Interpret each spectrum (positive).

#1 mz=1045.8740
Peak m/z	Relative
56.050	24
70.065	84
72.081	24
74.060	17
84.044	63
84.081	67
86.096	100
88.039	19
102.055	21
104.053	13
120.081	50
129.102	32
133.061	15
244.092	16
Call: Low-mass fragments fit 129.102 C6H13N2O+, 120.081 C8H10N+, 102.055 C4H8NO2+, 88.039 C3H6NO2+, 86.096 C5H12N+, 84.081 C5H10N+, 84.044 C4H6NO+, 74.060 C3H8NO+, 72.081 C4H10N+, 70.065 C4H8N+, 56.050 C3H6N+. Retention time: 5.2 min.

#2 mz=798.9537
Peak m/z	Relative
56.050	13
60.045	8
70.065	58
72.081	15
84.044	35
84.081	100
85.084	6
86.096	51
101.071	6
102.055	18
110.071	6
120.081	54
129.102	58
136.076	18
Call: Low-mass fragments fit 136.076 C8H10NO+, 129.102 C6H13N2O+, 120.081 C8H10N+, 110.071 C5H8N3+, 102.055 C4H8NO2+, 101.071 C4H9N2O+, 86.096 C5H12N+, 84.081 C5H10N+, 84.044 C4H6NO+, 72.081 C4H10N+, 70.065 C4H8N+, 60.045 C2H6NO+, 56.050 C3H6N+. Retention time: 5.0 min.

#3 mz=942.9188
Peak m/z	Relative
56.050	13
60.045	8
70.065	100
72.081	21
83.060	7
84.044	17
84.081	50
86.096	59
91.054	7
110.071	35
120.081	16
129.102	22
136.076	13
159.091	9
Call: Low-mass fragments fit 159.091 C10H11N2+, 136.076 C8H10NO+, 129.102 C6H13N2O+, 120.081 C8H10N+, 110.071 C5H8N3+, 91.054 C7H7+, 86.096 C5H12N+, 84.081 C5H10N+, 84.044 C4H6NO+, 83.060 C4H7N2+, 72.081 C4H10N+, 70.065 C4H8N+, 60.045 C2H6NO+, 56.050 C3H6N+. Retention time: 5.1 min.

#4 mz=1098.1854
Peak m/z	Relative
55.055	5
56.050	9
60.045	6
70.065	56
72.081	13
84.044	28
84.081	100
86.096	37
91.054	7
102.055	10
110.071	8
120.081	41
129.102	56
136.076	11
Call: Low-mass fragments fit 136.076 C8H10NO+, 129.102 C6H13N2O+, 120.081 C8H10N+, 110.071 C5H8N3+, 102.055 C4H8NO2+, 91.054 C7H7+, 86.096 C5H12N+, 84.081 C5H10N+, 84.044 C4H6NO+, 72.081 C4H10N+, 70.065 C4H8N+, 60.045 C2H6NO+, 56.050 C3H6N+, 55.055 C4H7+. Retention time: 5.0 min.

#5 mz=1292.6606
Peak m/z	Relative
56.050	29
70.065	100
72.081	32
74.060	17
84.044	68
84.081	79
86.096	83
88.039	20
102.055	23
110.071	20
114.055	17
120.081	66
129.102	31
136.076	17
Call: Low-mass fragments fit 136.076 C8H10NO+, 129.102 C6H13N2O+, 120.081 C8H10N+, 114.055 C5H8NO2+, 110.071 C5H8N3+, 102.055 C4H8NO2+, 88.039 C3H6NO2+, 86.096 C5H12N+, 84.081 C5H10N+, 84.044 C4H6NO+, 74.060 C3H8NO+, 72.081 C4H10N+, 70.065 C4H8N+, 56.050 C3H6N+. Retention time: 5.1 min.

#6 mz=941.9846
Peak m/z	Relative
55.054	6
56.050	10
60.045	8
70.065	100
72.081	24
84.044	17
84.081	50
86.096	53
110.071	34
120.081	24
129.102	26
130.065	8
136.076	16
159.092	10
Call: Low-mass fragments fit 159.092 C10H11N2+, 136.076 C8H10NO+, 130.065 C9H8N+, 129.102 C6H13N2O+, 120.081 C8H10N+, 110.071 C5H8N3+, 86.096 C5H12N+, 84.081 C5H10N+, 84.044 C4H6NO+, 72.081 C4H10N+, 70.065 C4H8N+, 60.045 C2H6NO+, 56.050 C3H6N+, 55.054 C4H7+. Retention time: 4.9 min.

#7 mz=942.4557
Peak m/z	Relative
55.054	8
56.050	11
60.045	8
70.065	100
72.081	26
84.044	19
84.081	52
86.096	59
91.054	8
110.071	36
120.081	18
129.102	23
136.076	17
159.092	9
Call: Low-mass fragments fit 159.092 C10H11N2+, 136.076 C8H10NO+, 129.102 C6H13N2O+, 120.081 C8H10N+, 110.071 C5H8N3+, 91.054 C7H7+, 86.096 C5H12N+, 84.081 C5H10N+, 84.044 C4H6NO+, 72.081 C4H10N+, 70.065 C4H8N+, 60.045 C2H6NO+, 56.050 C3H6N+, 55.054 C4H7+. Retention time: 4.9 min.

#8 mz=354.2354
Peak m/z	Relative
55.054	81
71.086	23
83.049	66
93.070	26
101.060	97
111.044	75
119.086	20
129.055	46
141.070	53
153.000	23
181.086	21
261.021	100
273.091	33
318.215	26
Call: Ion formula C20H33O5+; adduct and structure open. The selected precursor is its M+1 isotope peak. Retention time: 5.1 min.

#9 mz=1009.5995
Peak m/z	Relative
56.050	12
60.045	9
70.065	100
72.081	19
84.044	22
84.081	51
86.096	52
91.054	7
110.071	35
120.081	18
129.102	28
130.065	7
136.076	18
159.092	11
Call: Low-mass fragments fit 159.092 C10H11N2+, 136.076 C8H10NO+, 130.065 C9H8N+, 129.102 C6H13N2O+, 120.081 C8H10N+, 110.071 C5H8N3+, 91.054 C7H7+, 86.096 C5H12N+, 84.081 C5H10N+, 84.044 C4H6NO+, 72.081 C4H10N+, 70.065 C4H8N+, 60.045 C2H6NO+, 56.050 C3H6N+. Retention time: 4.9 min.

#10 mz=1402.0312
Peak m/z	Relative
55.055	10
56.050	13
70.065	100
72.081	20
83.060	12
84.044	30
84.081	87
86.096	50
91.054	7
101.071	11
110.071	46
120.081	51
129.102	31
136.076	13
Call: Low-mass fragments fit 136.076 C8H10NO+, 129.102 C6H13N2O+, 120.081 C8H10N+, 110.071 C5H8N3+, 101.071 C4H9N2O+, 91.054 C7H7+, 86.096 C5H12N+, 84.081 C5H10N+, 84.044 C4H6NO+, 83.060 C4H7N2+, 72.081 C4H10N+, 70.065 C4H8N+, 56.050 C3H6N+, 55.055 C4H7+. Retention time: 4.9 min.

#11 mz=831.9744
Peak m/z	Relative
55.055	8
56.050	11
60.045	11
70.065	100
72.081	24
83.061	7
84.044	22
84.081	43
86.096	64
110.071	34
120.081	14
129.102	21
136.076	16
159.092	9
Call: Low-mass fragments fit 159.092 C10H11N2+, 136.076 C8H10NO+, 129.102 C6H13N2O+, 120.081 C8H10N+, 110.071 C5H8N3+, 86.096 C5H12N+, 84.081 C5H10N+, 84.044 C4H6NO+, 83.061 C4H7N2+, 72.081 C4H10N+, 70.065 C4H8N+, 60.045 C2H6NO+, 56.050 C3H6N+, 55.055 C4H7+. Retention time: 4.9 min.

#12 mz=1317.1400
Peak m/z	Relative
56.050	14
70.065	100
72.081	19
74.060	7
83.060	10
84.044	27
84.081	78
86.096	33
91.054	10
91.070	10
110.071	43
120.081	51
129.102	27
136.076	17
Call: Low-mass fragments fit 136.076 C8H10NO+, 129.102 C6H13N2O+, 120.081 C8H10N+, 110.071 C5H8N3+, 91.054 C7H7+, 86.096 C5H12N+, 84.081 C5H10N+, 84.044 C4H6NO+, 83.060 C4H7N2+, 74.060 C3H8NO+, 72.081 C4H10N+, 70.065 C4H8N+, 56.050 C3H6N+. Retention time: 4.9 min.

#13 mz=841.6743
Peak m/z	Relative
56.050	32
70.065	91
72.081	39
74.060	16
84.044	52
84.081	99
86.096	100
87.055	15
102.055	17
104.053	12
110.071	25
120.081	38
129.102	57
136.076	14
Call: Low-mass fragments fit 136.076 C8H10NO+, 129.102 C6H13N2O+, 120.081 C8H10N+, 110.071 C5H8N3+, 102.055 C4H8NO2+, 87.055 C3H7N2O+, 86.096 C5H12N+, 84.081 C5H10N+, 84.044 C4H6NO+, 74.060 C3H8NO+, 72.081 C4H10N+, 70.065 C4H8N+, 56.050 C3H6N+. Retention time: 5.0 min.

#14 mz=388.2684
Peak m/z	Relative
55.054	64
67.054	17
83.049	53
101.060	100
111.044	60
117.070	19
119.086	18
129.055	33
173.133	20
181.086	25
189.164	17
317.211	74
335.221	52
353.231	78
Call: Tentatively 6-keto-PGF1a, CCCCCC(O)C=CC1C(O)CC(O)C1CC(=O)CCCCC(=O)O (C20H34O6, [M+NH4]+). Class: Fatty Acyls. Retention time: 5.1 min.
Peak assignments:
- 353.231 C20H33O5+ (H2O + NH3 lost)
- 335.221 C20H31O4+ (2 H2O + NH3 lost)
- 317.211 C20H29O3+ (H9NO3 lost)
- 189.164 C14H21+
- 181.086 C10H13O3+
- 173.133 C13H17+
- 129.055 C6H9O3+
- 119.086 C9H11+
- 117.070 C9H9+
- 111.044 C6H7O2+
- 101.060 C5H9O2+
- 83.049 C5H7O+
- 67.054 C5H7+
- 55.054 C4H7+
Structure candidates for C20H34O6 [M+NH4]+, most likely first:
- 0.61 6-keto-PGF1a, CCCCCC(O)C=CC1C(O)CC(O)C1CC(=O)CCCCC(=O)O
- 0.05 CCCCCC(O)C=CC1C(O)CC2OC(C(O)CCCC(=O)O)CC21
- 0.04 CCCCCC=CCC(O)C=CC(O)C1CC(O)C(CCCC(=O)O)O1
- 0.30 other

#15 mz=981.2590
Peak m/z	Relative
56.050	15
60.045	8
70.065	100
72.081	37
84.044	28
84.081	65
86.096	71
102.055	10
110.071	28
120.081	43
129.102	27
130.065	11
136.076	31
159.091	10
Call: Low-mass fragments fit 159.091 C10H11N2+, 136.076 C8H10NO+, 130.065 C9H8N+, 129.102 C6H13N2O+, 120.081 C8H10N+, 110.071 C5H8N3+, 102.055 C4H8NO2+, 86.096 C5H12N+, 84.081 C5H10N+, 84.044 C4H6NO+, 72.081 C4H10N+, 70.065 C4H8N+, 60.045 C2H6NO+, 56.050 C3H6N+. Retention time: 5.0 min.

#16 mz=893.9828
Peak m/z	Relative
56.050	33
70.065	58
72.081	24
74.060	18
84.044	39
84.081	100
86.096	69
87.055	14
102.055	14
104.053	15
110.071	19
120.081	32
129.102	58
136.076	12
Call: Low-mass fragments fit 136.076 C8H10NO+, 129.102 C6H13N2O+, 120.081 C8H10N+, 110.071 C5H8N3+, 102.055 C4H8NO2+, 87.055 C3H7N2O+, 86.096 C5H12N+, 84.081 C5H10N+, 84.044 C4H6NO+, 74.060 C3H8NO+, 72.081 C4H10N+, 70.065 C4H8N+, 56.050 C3H6N+. Retention time: 5.2 min.

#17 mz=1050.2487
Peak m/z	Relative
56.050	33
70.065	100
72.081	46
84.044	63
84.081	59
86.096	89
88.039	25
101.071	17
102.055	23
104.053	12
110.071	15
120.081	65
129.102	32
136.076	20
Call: Low-mass fragments fit 136.076 C8H10NO+, 129.102 C6H13N2O+, 120.081 C8H10N+, 110.071 C5H8N3+, 102.055 C4H8NO2+, 101.071 C4H9N2O+, 88.039 C3H6NO2+, 86.096 C5H12N+, 84.081 C5H10N+, 84.044 C4H6NO+, 72.081 C4H10N+, 70.065 C4H8N+, 56.050 C3H6N+. Retention time: 5.1 min.

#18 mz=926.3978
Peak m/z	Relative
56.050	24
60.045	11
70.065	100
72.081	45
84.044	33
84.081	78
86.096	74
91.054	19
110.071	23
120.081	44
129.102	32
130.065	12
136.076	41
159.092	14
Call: [2M+NH4]+ of C22H30O10; a weak lead is alpha-CEHC glucuronide, Cc1c(C)c2c(c(C)c1OC1OC(C(=O)O)C(O)C(O)C1O)CCC(C)(CCC(=O)O)O2 or something close to it. Another ion of the same compound would help confirm this. Retention time: 5.0 min.
Peak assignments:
- 136.076 C8H10NO+
- 130.065 C9H8N+
- 120.081 C8H10N+
- 91.054 C7H7+
- 86.096 C5H12N+
- 84.081 C5H10N+
- 84.044 C4H6NO+
- 72.081 C4H10N+
- 70.065 C4H8N+
- 60.045 C2H6NO+
- 56.050 C3H6N+

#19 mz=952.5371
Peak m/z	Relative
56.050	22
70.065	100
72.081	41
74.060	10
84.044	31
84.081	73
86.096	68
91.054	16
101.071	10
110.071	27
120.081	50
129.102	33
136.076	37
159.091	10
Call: Low-mass fragments fit 159.091 C10H11N2+, 136.076 C8H10NO+, 129.102 C6H13N2O+, 120.081 C8H10N+, 110.071 C5H8N3+, 101.071 C4H9N2O+, 91.054 C7H7+, 86.096 C5H12N+, 84.081 C5H10N+, 84.044 C4H6NO+, 74.060 C3H8NO+, 72.081 C4H10N+, 70.065 C4H8N+, 56.050 C3H6N+. Retention time: 5.0 min.

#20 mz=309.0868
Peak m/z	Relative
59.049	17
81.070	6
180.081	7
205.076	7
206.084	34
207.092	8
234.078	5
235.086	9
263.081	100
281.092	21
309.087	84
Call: [M+H]+ of C17H12N2O4, probably Flazin, O=C(O)c1cc2c([nH]c3ccccc32)c(-c2ccc(CO)o2)n1. Class: Harmala alkaloids. Retention time: 5.0 min.
Peak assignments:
- 309.087 C17H13N2O4+ (precursor)
- 281.092 C16H13N2O3+ (CO lost)
- 263.081 C16H11N2O2+ (CH2O2 lost)
- 235.086 C15H11N2O+ (C2H2O3 lost)
- 207.092 C14H11N2+
- 206.084 C14H10N2+•
- 205.076 C14H9N2+
- 180.081 C13H10N+
Structure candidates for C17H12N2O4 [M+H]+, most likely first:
- 0.71 Flazin, O=C(O)c1cc2c([nH]c3ccccc32)c(-c2ccc(CO)o2)n1
- 0.29 other

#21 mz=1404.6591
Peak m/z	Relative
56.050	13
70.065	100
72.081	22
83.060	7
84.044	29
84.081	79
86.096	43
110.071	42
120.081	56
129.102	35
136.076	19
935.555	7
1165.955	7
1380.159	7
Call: Low-mass fragments fit 136.076 C8H10NO+, 129.102 C6H13N2O+, 120.081 C8H10N+, 110.071 C5H8N3+, 86.096 C5H12N+, 84.081 C5H10N+, 84.044 C4H6NO+, 83.060 C4H7N2+, 72.081 C4H10N+, 70.065 C4H8N+, 56.050 C3H6N+. Retention time: 4.9 min.

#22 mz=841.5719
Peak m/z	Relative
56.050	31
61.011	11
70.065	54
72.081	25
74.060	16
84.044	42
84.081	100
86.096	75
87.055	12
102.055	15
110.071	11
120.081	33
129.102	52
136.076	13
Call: Low-mass fragments fit 136.076 C8H10NO+, 129.102 C6H13N2O+, 120.081 C8H10N+, 110.071 C5H8N3+, 102.055 C4H8NO2+, 87.055 C3H7N2O+, 86.096 C5H12N+, 84.081 C5H10N+, 84.044 C4H6NO+, 74.060 C3H8NO+, 72.081 C4H10N+, 70.065 C4H8N+, 56.050 C3H6N+. Retention time: 5.2 min.

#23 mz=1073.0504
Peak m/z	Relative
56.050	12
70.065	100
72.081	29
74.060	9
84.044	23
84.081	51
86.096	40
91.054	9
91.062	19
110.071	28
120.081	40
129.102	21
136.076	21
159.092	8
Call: Low-mass fragments fit 159.092 C10H11N2+, 136.076 C8H10NO+, 129.102 C6H13N2O+, 120.081 C8H10N+, 110.071 C5H8N3+, 91.054 C7H7+, 86.096 C5H12N+, 84.081 C5H10N+, 84.044 C4H6NO+, 74.060 C3H8NO+, 72.081 C4H10N+, 70.065 C4H8N+, 56.050 C3H6N+. Retention time: 5.0 min.

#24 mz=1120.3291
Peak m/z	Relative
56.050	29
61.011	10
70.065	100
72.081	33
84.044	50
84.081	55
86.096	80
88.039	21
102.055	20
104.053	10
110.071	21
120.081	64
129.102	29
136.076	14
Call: Low-mass fragments fit 136.076 C8H10NO+, 129.102 C6H13N2O+, 120.081 C8H10N+, 110.071 C5H8N3+, 102.055 C4H8NO2+, 88.039 C3H6NO2+, 86.096 C5H12N+, 84.081 C5H10N+, 84.044 C4H6NO+, 72.081 C4H10N+, 70.065 C4H8N+, 56.050 C3H6N+. Retention time: 5.2 min.

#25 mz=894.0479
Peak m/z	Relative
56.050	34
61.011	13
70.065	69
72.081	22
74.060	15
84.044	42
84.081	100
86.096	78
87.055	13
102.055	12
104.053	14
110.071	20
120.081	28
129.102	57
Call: Low-mass fragments fit 129.102 C6H13N2O+, 120.081 C8H10N+, 110.071 C5H8N3+, 102.055 C4H8NO2+, 87.055 C3H7N2O+, 86.096 C5H12N+, 84.081 C5H10N+, 84.044 C4H6NO+, 74.060 C3H8NO+, 72.081 C4H10N+, 70.065 C4H8N+, 56.050 C3H6N+. Retention time: 5.1 min.

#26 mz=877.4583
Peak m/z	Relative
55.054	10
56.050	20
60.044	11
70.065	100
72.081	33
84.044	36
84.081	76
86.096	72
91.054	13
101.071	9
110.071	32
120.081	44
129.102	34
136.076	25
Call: Low-mass fragments fit 136.076 C8H10NO+, 129.102 C6H13N2O+, 120.081 C8H10N+, 110.071 C5H8N3+, 101.071 C4H9N2O+, 91.054 C7H7+, 86.096 C5H12N+, 84.081 C5H10N+, 84.044 C4H6NO+, 72.081 C4H10N+, 70.065 C4H8N+, 60.044 C2H6NO+, 56.050 C3H6N+, 55.054 C4H7+. Retention time: 5.1 min.

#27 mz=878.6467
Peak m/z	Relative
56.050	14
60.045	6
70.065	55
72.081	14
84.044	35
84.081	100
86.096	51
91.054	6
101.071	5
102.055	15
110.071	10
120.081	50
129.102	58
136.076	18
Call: Low-mass fragments fit 136.076 C8H10NO+, 129.102 C6H13N2O+, 120.081 C8H10N+, 110.071 C5H8N3+, 102.055 C4H8NO2+, 101.071 C4H9N2O+, 91.054 C7H7+, 86.096 C5H12N+, 84.081 C5H10N+, 84.044 C4H6NO+, 72.081 C4H10N+, 70.065 C4H8N+, 60.045 C2H6NO+, 56.050 C3H6N+. Retention time: 5.0 min.

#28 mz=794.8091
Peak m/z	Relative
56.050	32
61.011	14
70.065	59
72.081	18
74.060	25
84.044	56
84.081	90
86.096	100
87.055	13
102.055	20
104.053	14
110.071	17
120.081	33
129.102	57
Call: Low-mass fragments fit 129.102 C6H13N2O+, 120.081 C8H10N+, 110.071 C5H8N3+, 102.055 C4H8NO2+, 87.055 C3H7N2O+, 86.096 C5H12N+, 84.081 C5H10N+, 84.044 C4H6NO+, 74.060 C3H8NO+, 72.081 C4H10N+, 70.065 C4H8N+, 56.050 C3H6N+. Retention time: 5.2 min.

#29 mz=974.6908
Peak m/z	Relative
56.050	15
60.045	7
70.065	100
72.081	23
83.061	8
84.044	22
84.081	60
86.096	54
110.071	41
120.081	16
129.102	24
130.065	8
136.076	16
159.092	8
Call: Low-mass fragments fit 159.092 C10H11N2+, 136.076 C8H10NO+, 130.065 C9H8N+, 129.102 C6H13N2O+, 120.081 C8H10N+, 110.071 C5H8N3+, 86.096 C5H12N+, 84.081 C5H10N+, 84.044 C4H6NO+, 83.061 C4H7N2+, 72.081 C4H10N+, 70.065 C4H8N+, 60.045 C2H6NO+, 56.050 C3H6N+. Retention time: 5.1 min.

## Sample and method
Organism: Mus musculus
Mass spectrometer: Q Exactive
Extract: 70% methanol
Material: cecum
Title: BAAT knockout mouse metabolome
Tags: Mouse, bile acid, BAAT
